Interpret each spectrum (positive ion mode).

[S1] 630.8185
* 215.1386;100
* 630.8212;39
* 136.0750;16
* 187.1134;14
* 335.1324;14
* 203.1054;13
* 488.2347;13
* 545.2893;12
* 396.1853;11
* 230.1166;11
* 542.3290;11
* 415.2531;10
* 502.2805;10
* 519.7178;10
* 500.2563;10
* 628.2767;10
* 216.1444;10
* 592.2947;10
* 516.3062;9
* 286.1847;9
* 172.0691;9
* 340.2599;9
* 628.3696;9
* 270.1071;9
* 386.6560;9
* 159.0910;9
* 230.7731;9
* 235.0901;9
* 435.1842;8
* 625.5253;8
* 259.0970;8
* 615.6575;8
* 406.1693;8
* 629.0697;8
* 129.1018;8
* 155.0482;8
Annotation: Fragments with one fitting formula: 159.0910 C10H11N2+, 136.0750 C8H10NO+, 129.1018 C6H13N2O+. Possible markers: 136.0750 (tyrosine immonium). Observed at 3.1 min.

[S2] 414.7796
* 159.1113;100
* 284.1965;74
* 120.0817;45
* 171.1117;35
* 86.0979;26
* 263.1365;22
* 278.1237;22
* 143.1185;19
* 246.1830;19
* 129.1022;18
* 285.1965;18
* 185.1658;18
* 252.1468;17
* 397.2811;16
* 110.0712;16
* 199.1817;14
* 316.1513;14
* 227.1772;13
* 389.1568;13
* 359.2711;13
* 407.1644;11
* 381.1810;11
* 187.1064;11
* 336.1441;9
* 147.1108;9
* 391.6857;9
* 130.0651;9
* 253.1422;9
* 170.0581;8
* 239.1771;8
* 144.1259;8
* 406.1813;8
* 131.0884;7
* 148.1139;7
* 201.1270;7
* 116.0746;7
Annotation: Fragments with one fitting formula: 130.0651 C9H8N+, 129.1022 C6H13N2O+, 110.0712 C5H8N3+. Possible markers: 110.0712 (histidine immonium). Observed at 3.8 min.

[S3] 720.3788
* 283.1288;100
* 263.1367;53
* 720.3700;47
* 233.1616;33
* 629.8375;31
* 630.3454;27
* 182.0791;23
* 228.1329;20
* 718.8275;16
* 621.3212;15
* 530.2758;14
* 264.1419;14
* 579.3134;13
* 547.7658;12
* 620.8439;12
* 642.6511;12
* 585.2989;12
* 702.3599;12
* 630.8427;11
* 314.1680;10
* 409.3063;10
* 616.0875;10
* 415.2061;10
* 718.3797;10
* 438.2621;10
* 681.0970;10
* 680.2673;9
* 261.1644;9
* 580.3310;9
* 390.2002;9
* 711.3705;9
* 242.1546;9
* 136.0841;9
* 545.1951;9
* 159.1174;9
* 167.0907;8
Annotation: Tentative composition C35H54N5O11+. This ion alone may not settle the call. Observed at 4.1 min.
Peak assignments: m/z 159.1174 C12H15+; m/z 167.0907 C6H15O5+; m/z 228.1329 C10H18N3O3+; m/z 283.1288 C13H19N2O5+; m/z 409.3063 C23H41N2O4+; m/z 415.2061 C19H31N2O8+; m/z 438.2621 C27H36NO4+; m/z 530.2758 C32H38N2O5+•; m/z 630.3454 C29H50N4O11+•

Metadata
Organism: Homo sapiens
Mass spectrometer: maXis
Study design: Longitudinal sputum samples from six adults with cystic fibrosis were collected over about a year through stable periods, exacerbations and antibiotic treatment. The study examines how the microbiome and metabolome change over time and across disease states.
Run details: material: sputum; extract: ethyl acetate and methanol; clinical group: cystic fibrosis; method: Bruker maXis Impact II, C18 reversed-phase LC-MS/MS
Title: Longitudinal CF Sputum Samples
